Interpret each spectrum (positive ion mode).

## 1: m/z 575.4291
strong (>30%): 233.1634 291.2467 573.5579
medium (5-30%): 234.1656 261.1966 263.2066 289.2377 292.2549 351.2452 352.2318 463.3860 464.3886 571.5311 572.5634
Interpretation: Tentative composition C33H60NaO6+. A better scan would help confirm this. Retention time: 6.8 min.

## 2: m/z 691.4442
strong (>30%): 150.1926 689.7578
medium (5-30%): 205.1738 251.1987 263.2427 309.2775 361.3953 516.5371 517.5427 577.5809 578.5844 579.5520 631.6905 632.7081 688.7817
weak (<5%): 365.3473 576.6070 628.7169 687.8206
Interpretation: Tentative composition C37H64NaO10+. A better scan would help confirm this. Some main peaks are unassigned, so the spectrum may be mixed. Retention time: 5.7 min.

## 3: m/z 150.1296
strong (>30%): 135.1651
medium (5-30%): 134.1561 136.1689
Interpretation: Tentative composition C10H16N+. A better scan would help confirm this. Retention time: 5.9 min.

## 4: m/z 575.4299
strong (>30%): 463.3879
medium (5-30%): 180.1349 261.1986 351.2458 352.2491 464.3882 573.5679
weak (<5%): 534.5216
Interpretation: Ion C33H60NaO6+, likely [M+Na]+ of C33H60O6; structure open. A better scan would help confirm this. Retention time: 6.7 min.
Possible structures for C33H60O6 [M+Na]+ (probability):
tris(2-ethylhexyl) cyclohexane-1,2,4-tricarboxylate, CCCCC(CC)COC(=O)C1CCC(C(=O)OCC(CC)CCCC)C(C(=O)OCC(CC)CCCC)C1: 0.19
tris(2-ethylhexyl) cyclohexane-1,3,5-tricarboxylate, CCCCC(CC)COC(=O)C1CC(C(=O)OCC(CC)CCCC)CC(C(=O)OCC(CC)CCCC)C1: 0.06
other: 0.75

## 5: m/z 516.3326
strong (>30%): 516.3307 [precursor]
medium (5-30%): 202.1245 [C13H16NO+] 248.1299 [C14H18NO3+] 266.1404 344.1831 [C18H27NNaO4+] 404.2055 [C20H31NNaO6+] 456.3073 [C26H43NNaO4+] 457.3181 513.3632
weak (<5%): 151.1341 174.1290 [C12H16N+] 175.1106 220.1301 [C11H19NNaO2+] 230.1275 257.2484 [C16H33O2+] 267.1444 317.1764 345.1848 400.2459 [C22H35NNaO4+] 401.2471 458.3090 514.3674
Interpretation: Ion C28H47NNaO6+, likely [M+Na]+ of C28H47NO6; structure open. Retention time: 4.5 min.

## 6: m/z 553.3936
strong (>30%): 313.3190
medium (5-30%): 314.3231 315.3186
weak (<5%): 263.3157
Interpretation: Tentative composition C30H58NaO5S+. A better scan would help confirm this. Some main peaks are unassigned, so the spectrum may be mixed. Retention time: 6.0 min.

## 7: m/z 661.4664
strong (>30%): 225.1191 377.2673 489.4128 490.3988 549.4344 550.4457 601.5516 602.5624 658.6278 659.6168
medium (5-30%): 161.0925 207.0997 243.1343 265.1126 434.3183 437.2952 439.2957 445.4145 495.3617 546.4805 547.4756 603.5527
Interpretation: Tentative composition C37H66NaO8+. A better scan would help confirm this. Retention time: 6.4 min.

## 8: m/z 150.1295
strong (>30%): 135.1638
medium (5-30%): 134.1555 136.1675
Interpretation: Tentative composition C10H16N+. A better scan would help confirm this. Retention time: 6.1 min.

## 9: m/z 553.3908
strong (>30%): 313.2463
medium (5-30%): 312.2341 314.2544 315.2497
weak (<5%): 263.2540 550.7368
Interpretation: Tentative composition C30H58NaO5S+. A better scan would help confirm this. Some main peaks are unassigned, so the spectrum may be mixed. Retention time: 6.3 min.

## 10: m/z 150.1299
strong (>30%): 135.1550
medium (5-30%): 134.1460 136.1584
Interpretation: Tentative composition C10H16N+. A better scan would help confirm this. Retention time: 7.7 min.

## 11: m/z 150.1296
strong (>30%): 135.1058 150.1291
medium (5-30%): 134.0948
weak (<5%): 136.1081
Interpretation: Tentative composition C10H16N+. Retention time: 9.4 min.

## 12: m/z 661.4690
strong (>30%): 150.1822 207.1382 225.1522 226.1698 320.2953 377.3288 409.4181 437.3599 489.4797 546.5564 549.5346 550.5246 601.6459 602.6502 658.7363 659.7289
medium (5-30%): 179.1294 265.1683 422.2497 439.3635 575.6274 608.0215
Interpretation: Tentative composition C37H66NaO8+. A better scan would help confirm this. Retention time: 6.5 min.

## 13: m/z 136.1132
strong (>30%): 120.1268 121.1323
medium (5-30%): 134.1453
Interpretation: Ion formula C9H14N+; adduct and structure open. A better scan would help confirm this. Retention time: 8.3 min.

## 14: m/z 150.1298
strong (>30%): 135.1057 150.1290 [precursor]
medium (5-30%): 134.0977 [C9H12N+]
weak (<5%): 120.0816 [C8H10N+]
Interpretation: Tentative composition C10H16N+. Retention time: 4.3 min.

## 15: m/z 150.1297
strong (>30%): 135.1058 150.1287 [precursor]
medium (5-30%): 134.0976 [C9H12N+] 136.1081
weak (<5%): 120.0803 [C8H10N+]
Interpretation: Tentative composition C10H16N+. A better scan would help confirm this. Retention time: 4.8 min.

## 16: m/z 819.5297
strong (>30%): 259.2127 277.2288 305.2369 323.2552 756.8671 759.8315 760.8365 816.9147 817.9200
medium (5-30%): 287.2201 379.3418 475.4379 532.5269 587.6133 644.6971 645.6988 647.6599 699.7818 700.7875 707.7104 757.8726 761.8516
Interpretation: Tentative composition C44H76NaO12+. A better scan would help confirm this. Some main peaks are unassigned, so the spectrum may be mixed. Retention time: 5.8 min.

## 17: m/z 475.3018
strong (>30%): 251.0465 [C12H12O4P+] 307.1114 [C16H20O4P+] 363.1711 [C20H28O4P+] 364.1702
medium (5-30%): 217.1387 252.0430 313.2765 314.2755 349.2791 419.2301 455.3760 456.3819 472.3328 472.9891 473.3549
weak (<5%): 309.1295 [C16H22O4P+] 355.2177 407.2617 409.2655 434.2433
Interpretation: Ion C28H44O4P+, likely [M+H]+ of C28H43O4P; structure open. Retention time: 4.8 min.
Possible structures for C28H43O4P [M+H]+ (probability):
bis(2,4-ditert-butylphenyl) hydrogen phosphate, CC(C)(C)c1ccc(OP(=O)(O)Oc2ccc(C(C)(C)C)cc2C(C)(C)C)c(C(C)(C)C)c1: 0.30
bis(2,6-ditert-butylphenyl) hydrogen phosphate, CC(C)(C)c1cccc(C(C)(C)C)c1OP(=O)(O)Oc1c(C(C)(C)C)cccc1C(C)(C)C: 0.07
CC(C)(C)CC(C)(C)c1ccc(OP(=O)(O)Oc2ccc(C(C)(C)CC(C)(C)C)cc2)cc1: 0.04
bis(3,5-ditert-butylphenyl) hydrogen phosphate, CC(C)(C)c1cc(OP(=O)(O)Oc2cc(C(C)(C)C)cc(C(C)(C)C)c2)cc(C(C)(C)C)c1: 0.03
other: 0.56

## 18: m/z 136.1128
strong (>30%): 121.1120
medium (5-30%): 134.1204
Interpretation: Ion formula C9H14N+; adduct and structure open. A better scan would help confirm this. Retention time: 7.6 min.

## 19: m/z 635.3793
strong (>30%): 251.0947 [C13H15O5+] 575.3535 [C31H52NaO8+] 632.4156 635.3778 [precursor]
medium (5-30%): 187.0764 [C12H11O2+] 205.0871 [C12H13O3+] 215.0753 [C6H15O8+] 233.0838 [C13H13O4+] 252.1004 269.1047 [C13H17O6+] 307.1526 403.2108 [C21H32NaO6+] 460.2684 463.2260 515.3357 516.3329 519.2927 [C27H44NaO8+] 520.2888 572.3954 573.3947 576.3708 633.4210
Interpretation: Ion C33H56NaO10+, likely [M+Na]+ of C33H56O10; structure open. Retention time: 4.9 min.

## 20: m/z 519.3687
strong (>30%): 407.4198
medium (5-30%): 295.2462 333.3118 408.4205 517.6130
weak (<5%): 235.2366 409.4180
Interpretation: Tentative composition C29H52NaO6+. A better scan would help confirm this. Retention time: 5.7 min.

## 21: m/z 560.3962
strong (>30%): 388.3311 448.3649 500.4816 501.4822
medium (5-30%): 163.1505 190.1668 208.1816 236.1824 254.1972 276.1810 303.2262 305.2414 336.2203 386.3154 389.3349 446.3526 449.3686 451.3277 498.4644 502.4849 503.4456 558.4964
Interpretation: Tentative composition C31H55NNaO6+. A better scan would help confirm this. Retention time: 5.2 min.

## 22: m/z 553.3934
strong (>30%): 313.3108 [C20H41O2+]
medium (5-30%): 312.3028 314.3154
weak (<5%): 263.3109 315.3139
Interpretation: Tentative composition C30H58NaO5S+. A better scan would help confirm this. Retention time: 6.2 min.
Possible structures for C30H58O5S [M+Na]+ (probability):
Didodecyl 3,3'-sulphinylbispropionate, CCCCCCCCCCCCOC(=O)CC[S+]([O-])CCC(=O)OCCCCCCCCCCCC: 0.24
other: 0.76

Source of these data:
Instrument: micrOTOF-Q II
This injection: run type: blank
Data set: Tomato Plant 3D Swabs with controls
MassIVE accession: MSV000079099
